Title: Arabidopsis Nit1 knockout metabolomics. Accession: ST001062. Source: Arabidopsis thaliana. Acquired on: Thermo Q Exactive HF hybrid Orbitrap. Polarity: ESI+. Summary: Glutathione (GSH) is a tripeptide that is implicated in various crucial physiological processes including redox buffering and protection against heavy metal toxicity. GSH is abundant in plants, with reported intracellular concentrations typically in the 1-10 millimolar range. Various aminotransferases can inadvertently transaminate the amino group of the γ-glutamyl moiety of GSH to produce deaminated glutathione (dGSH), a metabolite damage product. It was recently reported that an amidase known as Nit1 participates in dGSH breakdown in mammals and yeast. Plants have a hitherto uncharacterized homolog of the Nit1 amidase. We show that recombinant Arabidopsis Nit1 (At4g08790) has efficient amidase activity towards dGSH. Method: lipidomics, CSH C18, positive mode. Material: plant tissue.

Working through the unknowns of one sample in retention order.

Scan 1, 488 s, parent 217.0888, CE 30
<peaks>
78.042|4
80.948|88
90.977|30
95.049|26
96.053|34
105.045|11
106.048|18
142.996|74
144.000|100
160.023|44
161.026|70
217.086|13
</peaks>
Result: Precursor loses C4H8 to 161.026. By mass alone: 95.049 C6H7O+.

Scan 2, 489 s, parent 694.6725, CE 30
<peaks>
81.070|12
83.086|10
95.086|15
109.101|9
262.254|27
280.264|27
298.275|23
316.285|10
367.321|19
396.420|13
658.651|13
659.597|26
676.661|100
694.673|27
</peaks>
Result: Likely the lipid Cer 44:1;O3 (C44H87NO4, [M+H]+).
Peak assignments: 81.070 = C6H9+; 83.086 = C6H11+; 95.086 = C7H11+; 109.101 = C8H13+; 262.254 = C18H32N+; 280.264 = C18H34NO+; 298.275 = C18H36NO2+; 316.285 = C18H38NO3+; 367.321 = C23H43O3+; 396.420 = C26H54NO+; 658.651 = C44H84NO2+ (loss of 2 H2O); 676.661 = C44H86NO3+ (loss of H2O); 694.673 = precursor

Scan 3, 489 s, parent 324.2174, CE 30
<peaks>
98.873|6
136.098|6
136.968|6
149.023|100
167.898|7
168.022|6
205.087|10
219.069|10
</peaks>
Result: Composition C18H30NO4+; not identified further. Likely class: Benzene and substituted derivatives. A better scan would help confirm this.
Peak assignments: 149.023 = C8H5O3+

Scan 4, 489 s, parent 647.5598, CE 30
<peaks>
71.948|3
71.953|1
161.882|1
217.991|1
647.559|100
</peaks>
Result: Composition C39H76NaO5+; not identified further. This ion alone may not settle the call.

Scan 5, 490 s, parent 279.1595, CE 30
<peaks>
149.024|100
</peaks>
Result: [M+H]+ of C16H22O4; a weak lead is Dibutyl phthalate, CCCCOC(=O)c1ccccc1C(=O)OCCCC or something close to it. Likely class: Benzene and substituted derivatives.
Peak assignments: 149.024 = C8H5O3+
Structure candidates for C16H22O4 [M+H]+, most likely first: 44% Dibutyl phthalate, CCCCOC(=O)c1ccccc1C(=O)OCCCC; 6% Diisobutyl phthalate, CC(C)COC(=O)c1ccccc1C(=O)OCC(C)C; 5% Octyl hydrogen phthalate, CCCCCCCCOC(=O)c1ccccc1C(=O)O; 45% not listed

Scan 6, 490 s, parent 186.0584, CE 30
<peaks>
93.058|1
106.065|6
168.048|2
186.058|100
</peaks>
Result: Tentative composition C8H12NO2S+. The call may need more than this one scan.
Peak assignments: 93.058 = C6H7N+•; 106.065 = C7H8N+ (loss of CH4O2S); 168.048 = C8H10NOS+ (loss of H2O); 186.058 = precursor

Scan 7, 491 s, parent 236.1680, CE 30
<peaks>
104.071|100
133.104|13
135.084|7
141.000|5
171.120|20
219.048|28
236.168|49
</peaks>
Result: Ranked ion formulas (unconfirmed): C11H26NO2S+ 0.52. Top candidate: [M+H]+ of C11H25NO2S. Under C11H26NO2S+: fragment formulas: 171.120 C10H19S+, 135.084 C6H15OS+, 133.104 C7H17S+, 104.071 C4H10NO2+.

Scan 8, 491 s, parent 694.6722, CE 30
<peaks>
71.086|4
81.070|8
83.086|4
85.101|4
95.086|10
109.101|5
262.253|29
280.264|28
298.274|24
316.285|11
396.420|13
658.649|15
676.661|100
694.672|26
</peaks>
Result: Likely the lipid Cer 44:1;O3 (C44H87NO4, [M+H]+).
Peak assignments: 71.086 = C5H11+; 81.070 = C6H9+; 83.086 = C6H11+; 95.086 = C7H11+; 109.101 = C8H13+; 262.253 = C18H32N+; 280.264 = C18H34NO+; 298.274 = C18H36NO2+; 316.285 = C18H38NO3+; 396.420 = C26H54NO+; 658.649 = C44H84NO2+ (loss of 2 H2O); 676.661 = C44H86NO3+ (loss of H2O); 694.672 = precursor

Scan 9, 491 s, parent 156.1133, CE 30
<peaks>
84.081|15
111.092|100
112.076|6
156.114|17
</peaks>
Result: Ion C7H14N3O+, likely [M+H]+ of C7H13N3O; structure open. Likely class: Carboxylic acids and derivatives.
Peak assignments: 84.081 = C5H10N+ (loss of C2H4N2O); 111.092 = C6H11N2+ (loss of CH3NO); 112.076 = C6H10NO+ (loss of CH4N2); 156.114 = precursor

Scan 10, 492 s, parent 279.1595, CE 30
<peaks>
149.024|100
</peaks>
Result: [M+H]+ of C16H22O4; a weak lead is Dibutyl phthalate, CCCCOC(=O)c1ccccc1C(=O)OCCCC or something close to it. Likely class: Benzene and substituted derivatives.
Peak assignments: 149.024 = C8H5O3+
Structure candidates for C16H22O4 [M+H]+, most likely first: 44% Dibutyl phthalate, CCCCOC(=O)c1ccccc1C(=O)OCCCC; 6% Diisobutyl phthalate, CC(C)COC(=O)c1ccccc1C(=O)OCC(C)C; 5% Octyl hydrogen phthalate, CCCCCCCCOC(=O)c1ccccc1C(=O)O; 45% not listed

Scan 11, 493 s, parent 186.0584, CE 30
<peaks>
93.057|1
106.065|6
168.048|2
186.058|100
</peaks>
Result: Tentative composition C8H12NO2S+. The call may need more than this one scan.
Peak assignments: 93.057 = C6H7N+•; 106.065 = C7H8N+ (loss of CH4O2S); 168.048 = C8H10NOS+ (loss of H2O); 186.058 = precursor

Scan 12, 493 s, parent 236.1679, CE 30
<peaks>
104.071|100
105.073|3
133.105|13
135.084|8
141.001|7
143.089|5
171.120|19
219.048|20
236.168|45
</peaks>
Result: Ranked ion formulas (unconfirmed): C11H26NO2S+ 0.83. Top candidate: [M+H]+ of C11H25NO2S. Under C11H26NO2S+: fragments: 171.120 C10H19S+, 143.089 C8H15S+, 135.084 C6H15OS+, 133.105 C7H17S+, 104.071 C4H10NO2+.

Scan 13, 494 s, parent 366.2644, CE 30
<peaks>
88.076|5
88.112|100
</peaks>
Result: Tentative composition C21H36NO4+.
Peak assignments: 88.076 = C4H10NO+; 88.112 = C5H14N+

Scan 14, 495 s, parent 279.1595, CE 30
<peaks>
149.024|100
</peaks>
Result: [M+H]+ of C16H22O4; a weak lead is Dibutyl phthalate, CCCCOC(=O)c1ccccc1C(=O)OCCCC or something close to it. Likely class: Benzene and substituted derivatives.
Peak assignments: 149.024 = C8H5O3+
Structure candidates for C16H22O4 [M+H]+, most likely first: 44% Dibutyl phthalate, CCCCOC(=O)c1ccccc1C(=O)OCCCC; 7% Diisobutyl phthalate, CC(C)COC(=O)c1ccccc1C(=O)OCC(C)C; 5% Octyl hydrogen phthalate, CCCCCCCCOC(=O)c1ccccc1C(=O)O; 44% not listed

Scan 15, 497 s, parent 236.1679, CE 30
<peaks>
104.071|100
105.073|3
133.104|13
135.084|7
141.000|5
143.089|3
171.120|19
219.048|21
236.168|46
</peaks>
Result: Ranked ion formulas (unconfirmed): C11H26NO2S+ 0.68. Under C11H26NO2S+: assigned ions: 171.120 C10H19S+, 135.084 C6H15OS+, 133.104 C7H17S+, 104.071 C4H10NO2+.

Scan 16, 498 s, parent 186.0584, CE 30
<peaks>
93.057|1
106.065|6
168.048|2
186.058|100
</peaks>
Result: Tentative composition C8H12NO2S+. The call may need more than this one scan.
Peak assignments: 93.057 = C6H7N+•; 106.065 = C7H8N+ (loss of CH4O2S); 168.048 = C8H10NOS+ (loss of H2O); 186.058 = precursor

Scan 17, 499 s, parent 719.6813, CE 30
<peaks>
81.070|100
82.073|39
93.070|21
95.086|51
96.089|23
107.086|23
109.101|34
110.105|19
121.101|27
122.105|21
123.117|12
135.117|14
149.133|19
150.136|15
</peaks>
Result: By mass alone: 149.133 C11H17+, 135.117 C10H15+, 123.117 C9H15+, 109.101 C8H13+, 107.086 C8H11+, 95.086 C7H11+, 93.070 C7H9+, 81.070 C6H9+.

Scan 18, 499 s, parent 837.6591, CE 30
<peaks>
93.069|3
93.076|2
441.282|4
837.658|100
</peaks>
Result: Likely Sitoindoside I, CCCCCCCCCCCCCCCC(=O)OCC1OC(OC2CCC3(C)C(=CCC4C3CCC3(C)C(C(C)CCC(CC)C(C)C)CCC43)C2)C(O)C(O)C1O or a close isomer (C51H90O7, [M+Na]+).

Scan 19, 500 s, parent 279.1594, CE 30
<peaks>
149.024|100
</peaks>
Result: [M+H]+ of C16H22O4; a weak lead is Dibutyl phthalate, CCCCOC(=O)c1ccccc1C(=O)OCCCC or something close to it. Likely class: Benzene and substituted derivatives.
Peak assignments: 149.024 = C8H5O3+
Structure candidates for C16H22O4 [M+H]+, most likely first: 44% Dibutyl phthalate, CCCCOC(=O)c1ccccc1C(=O)OCCCC; 6% Octyl hydrogen phthalate, CCCCCCCCOC(=O)c1ccccc1C(=O)O; 5% Diisobutyl phthalate, CC(C)COC(=O)c1ccccc1C(=O)OCC(C)C; 45% not listed

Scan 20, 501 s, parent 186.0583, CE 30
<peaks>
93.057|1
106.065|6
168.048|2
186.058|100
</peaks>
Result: Tentative composition C8H12NO2S+. The call may need more than this one scan.
Peak assignments: 93.057 = C6H7N+•; 106.065 = C7H8N+ (loss of CH4O2S); 168.048 = C8H10NOS+ (loss of H2O); 186.058 = precursor

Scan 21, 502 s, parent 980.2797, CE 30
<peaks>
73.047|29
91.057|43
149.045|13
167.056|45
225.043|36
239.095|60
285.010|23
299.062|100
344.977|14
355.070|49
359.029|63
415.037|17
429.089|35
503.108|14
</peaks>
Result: Reads as siloxane background ion.

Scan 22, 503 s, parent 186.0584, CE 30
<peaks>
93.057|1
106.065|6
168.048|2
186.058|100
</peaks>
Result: Tentative composition C8H12NO2S+. The call may need more than this one scan.
Peak assignments: 93.057 = C6H7N+•; 106.065 = C7H8N+ (loss of CH4O2S); 168.048 = C8H10NOS+ (loss of H2O); 186.058 = precursor

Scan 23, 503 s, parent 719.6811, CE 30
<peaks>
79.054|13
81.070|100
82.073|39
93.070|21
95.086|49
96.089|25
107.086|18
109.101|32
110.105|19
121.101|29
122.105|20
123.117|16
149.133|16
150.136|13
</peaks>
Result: By mass alone: 123.117 C9H15+, 109.101 C8H13+, 107.086 C8H11+, 95.086 C7H11+, 93.070 C7H9+, 81.070 C6H9+, 79.054 C6H7+.

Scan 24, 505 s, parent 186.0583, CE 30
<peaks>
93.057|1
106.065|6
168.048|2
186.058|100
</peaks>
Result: Tentative composition C8H12NO2S+. The call may need more than this one scan.
Peak assignments: 93.057 = C6H7N+•; 106.065 = C7H8N+ (loss of CH4O2S); 168.048 = C8H10NOS+ (loss of H2O); 186.058 = precursor

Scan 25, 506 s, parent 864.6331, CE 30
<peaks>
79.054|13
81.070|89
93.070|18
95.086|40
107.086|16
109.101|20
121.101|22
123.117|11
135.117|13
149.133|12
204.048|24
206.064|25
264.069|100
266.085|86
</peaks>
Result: By mass alone: 149.133 C11H17+, 135.117 C10H15+, 123.117 C9H15+, 109.101 C8H13+, 107.086 C8H11+, 95.086 C7H11+, 93.070 C7H9+, 81.070 C6H9+, 79.054 C6H7+.

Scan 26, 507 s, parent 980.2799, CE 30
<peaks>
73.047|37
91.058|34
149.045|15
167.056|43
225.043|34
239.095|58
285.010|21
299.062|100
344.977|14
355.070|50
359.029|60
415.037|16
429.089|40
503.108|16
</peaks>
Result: Reads as siloxane background ion.

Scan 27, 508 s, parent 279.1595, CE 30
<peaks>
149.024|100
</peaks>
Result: [M+H]+ of C16H22O4; a weak lead is Dibutyl phthalate, CCCCOC(=O)c1ccccc1C(=O)OCCCC or something close to it. Likely class: Benzene and substituted derivatives.
Peak assignments: 149.024 = C8H5O3+
Structure candidates for C16H22O4 [M+H]+, most likely first: 44% Dibutyl phthalate, CCCCOC(=O)c1ccccc1C(=O)OCCCC; 6% Diisobutyl phthalate, CC(C)COC(=O)c1ccccc1C(=O)OCC(C)C; 5% Octyl hydrogen phthalate, CCCCCCCCOC(=O)c1ccccc1C(=O)O; 45% not listed

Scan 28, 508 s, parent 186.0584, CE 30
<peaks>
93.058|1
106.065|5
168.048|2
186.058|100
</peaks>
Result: Tentative composition C8H12NO2S+. The call may need more than this one scan.
Peak assignments: 93.058 = C6H7N+•; 106.065 = C7H8N+ (loss of CH4O2S); 168.048 = C8H10NOS+ (loss of H2O); 186.058 = precursor

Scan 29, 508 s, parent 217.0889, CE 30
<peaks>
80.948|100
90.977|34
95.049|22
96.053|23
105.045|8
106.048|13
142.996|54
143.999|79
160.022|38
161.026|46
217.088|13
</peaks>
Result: Precursor loses C4H8 to 161.026. By mass alone: 95.049 C6H7O+.
